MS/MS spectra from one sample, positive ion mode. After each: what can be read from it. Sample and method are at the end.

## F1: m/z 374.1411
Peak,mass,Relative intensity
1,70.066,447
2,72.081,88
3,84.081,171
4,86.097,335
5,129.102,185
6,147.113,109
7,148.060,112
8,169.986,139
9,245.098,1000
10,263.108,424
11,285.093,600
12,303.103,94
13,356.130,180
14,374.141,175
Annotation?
Low-mass fragments fit 129.102 C6H13N2O+, 86.097 C5H12N+, 70.066 C4H8N+. Possible markers: 86.097 (leucine or isoleucine immonium), 70.066 (proline immonium). Retention time: 1.0 min.

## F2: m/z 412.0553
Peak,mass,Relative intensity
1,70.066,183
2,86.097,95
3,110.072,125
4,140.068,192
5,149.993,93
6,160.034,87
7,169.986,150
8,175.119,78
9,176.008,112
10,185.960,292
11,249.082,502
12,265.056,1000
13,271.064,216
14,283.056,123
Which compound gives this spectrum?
Low-mass fragments fit 110.072 C5H8N3+, 86.097 C5H12N+, 70.066 C4H8N+. Possible markers: 70.066 (proline immonium). Retention time: 0.8 min.

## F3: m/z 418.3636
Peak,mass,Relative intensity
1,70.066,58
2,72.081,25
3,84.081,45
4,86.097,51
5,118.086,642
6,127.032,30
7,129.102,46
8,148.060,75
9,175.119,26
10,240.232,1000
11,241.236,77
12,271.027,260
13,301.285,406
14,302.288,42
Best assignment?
Low-mass fragments fit 118.086 C5H12NO2+, 86.097 C5H12N+, 70.066 C4H8N+. Retention time: 1.0 min.

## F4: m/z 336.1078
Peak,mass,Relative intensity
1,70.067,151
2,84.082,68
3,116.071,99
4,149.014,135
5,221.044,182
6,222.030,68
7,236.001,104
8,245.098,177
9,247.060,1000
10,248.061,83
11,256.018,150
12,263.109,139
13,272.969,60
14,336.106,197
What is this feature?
Low-mass fragments fit 116.071 C5H10NO2+. Retention time: 0.9 min.

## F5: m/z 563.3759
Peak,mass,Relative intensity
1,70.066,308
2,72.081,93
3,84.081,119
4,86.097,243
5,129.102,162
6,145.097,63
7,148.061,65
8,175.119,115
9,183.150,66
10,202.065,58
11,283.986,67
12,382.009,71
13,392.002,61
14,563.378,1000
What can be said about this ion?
Low-mass fragments fit 129.102 C6H13N2O+, 86.097 C5H12N+, 70.066 C4H8N+. Possible markers: 86.097 (leucine or isoleucine immonium), 70.066 (proline immonium). Retention time: 1.0 min.

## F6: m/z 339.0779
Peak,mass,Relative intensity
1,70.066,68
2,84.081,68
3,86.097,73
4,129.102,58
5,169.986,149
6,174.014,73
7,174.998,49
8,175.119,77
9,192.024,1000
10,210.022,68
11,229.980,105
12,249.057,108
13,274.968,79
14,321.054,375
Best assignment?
Low-mass fragments fit 86.097 C5H12N+, 84.081 C5H10N+, 70.066 C4H8N+. Retention time: 0.9 min.

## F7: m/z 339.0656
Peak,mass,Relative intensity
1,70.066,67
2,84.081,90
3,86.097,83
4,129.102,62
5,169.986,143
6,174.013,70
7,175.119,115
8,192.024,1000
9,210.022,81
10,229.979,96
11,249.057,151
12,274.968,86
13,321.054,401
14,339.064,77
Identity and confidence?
Low-mass fragments fit 86.097 C5H12N+, 84.081 C5H10N+, 70.066 C4H8N+. Retention time: 0.9 min.

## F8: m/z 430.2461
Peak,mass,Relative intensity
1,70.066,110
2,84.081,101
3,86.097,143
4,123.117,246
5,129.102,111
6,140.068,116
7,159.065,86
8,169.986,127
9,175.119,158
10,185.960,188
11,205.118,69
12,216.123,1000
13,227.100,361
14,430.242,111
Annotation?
Low-mass fragments fit 129.102 C6H13N2O+, 123.117 C9H15+, 86.097 C5H12N+. Retention time: 0.8 min.

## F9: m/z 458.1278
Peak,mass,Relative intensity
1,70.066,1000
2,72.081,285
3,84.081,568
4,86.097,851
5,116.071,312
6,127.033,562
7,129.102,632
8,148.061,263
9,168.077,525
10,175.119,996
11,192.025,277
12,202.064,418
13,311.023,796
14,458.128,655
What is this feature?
Ranked ion formulas (unconfirmed): C24H20N5O3S+ (87% of fragment height). Low-mass fragments fit 129.102 C6H13N2O+, 86.097 C5H12N+, 70.066 C4H8N+. Possible markers: 86.097 (leucine or isoleucine immonium), 70.066 (proline immonium). Retention time: 0.9 min.

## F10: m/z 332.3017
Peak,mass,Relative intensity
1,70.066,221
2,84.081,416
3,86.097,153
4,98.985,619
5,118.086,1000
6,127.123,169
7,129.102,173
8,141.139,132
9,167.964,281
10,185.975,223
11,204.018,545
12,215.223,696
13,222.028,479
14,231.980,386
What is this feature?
Low-mass fragments fit 118.086 C5H12NO2+, 84.081 C5H10N+, 70.066 C4H8N+. Possible markers: 84.081 (lysine or pipecolate immonium), 70.066 (proline immonium). Retention time: 1.0 min.

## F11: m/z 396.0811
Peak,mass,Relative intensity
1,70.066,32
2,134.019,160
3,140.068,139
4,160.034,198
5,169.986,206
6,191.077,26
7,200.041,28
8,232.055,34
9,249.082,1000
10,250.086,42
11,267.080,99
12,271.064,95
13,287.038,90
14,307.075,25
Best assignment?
Unassigned. Retention time: 0.8 min.

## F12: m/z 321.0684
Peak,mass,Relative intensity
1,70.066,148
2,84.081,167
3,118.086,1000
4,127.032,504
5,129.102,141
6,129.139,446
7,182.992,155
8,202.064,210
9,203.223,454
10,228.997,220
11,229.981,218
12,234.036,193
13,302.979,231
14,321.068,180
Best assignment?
Ion formula probably C10H17N4O4S2+. Retention time: 1.0 min.
Possible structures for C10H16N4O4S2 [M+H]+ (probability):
11% NC(CSSCC(NCc1cnc[nH]1)C(=O)O)C(=O)O (in silico)
89% not listed

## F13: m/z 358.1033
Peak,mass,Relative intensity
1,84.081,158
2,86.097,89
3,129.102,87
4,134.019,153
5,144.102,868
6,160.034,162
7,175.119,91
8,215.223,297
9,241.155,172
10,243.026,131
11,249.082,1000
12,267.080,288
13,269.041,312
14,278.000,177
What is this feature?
Low-mass fragments fit 129.102 C6H13N2O+, 86.097 C5H12N+, 84.081 C5H10N+. Possible markers: 84.081 (lysine or pipecolate immonium). Retention time: 0.9 min.

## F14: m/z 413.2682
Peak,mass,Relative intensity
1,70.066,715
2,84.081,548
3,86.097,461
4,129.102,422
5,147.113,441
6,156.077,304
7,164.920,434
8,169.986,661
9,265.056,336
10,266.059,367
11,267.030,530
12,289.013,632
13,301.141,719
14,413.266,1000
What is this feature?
Low-mass fragments fit 86.097 C5H12N+, 84.081 C5H10N+, 70.066 C4H8N+. Possible markers: 86.097 (leucine or isoleucine immonium), 84.081 (lysine or pipecolate immonium), 70.066 (proline immonium). Retention time: 0.8 min.

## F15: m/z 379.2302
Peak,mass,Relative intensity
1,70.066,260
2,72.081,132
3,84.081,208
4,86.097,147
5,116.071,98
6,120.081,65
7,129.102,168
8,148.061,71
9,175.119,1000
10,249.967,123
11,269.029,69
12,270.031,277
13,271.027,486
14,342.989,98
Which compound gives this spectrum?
Low-mass fragments fit 129.102 C6H13N2O+, 84.081 C5H10N+, 70.066 C4H8N+. Possible markers: 84.081 (lysine or pipecolate immonium), 70.066 (proline immonium). Retention time: 1.0 min.

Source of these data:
Sample origin: Vulcanidas insolatus
MS platform: Q Exactive
Preparation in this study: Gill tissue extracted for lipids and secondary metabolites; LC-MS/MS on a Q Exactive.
Material: gill tissue
Data set: Bathymodiolus comp
Tags: metabolomics
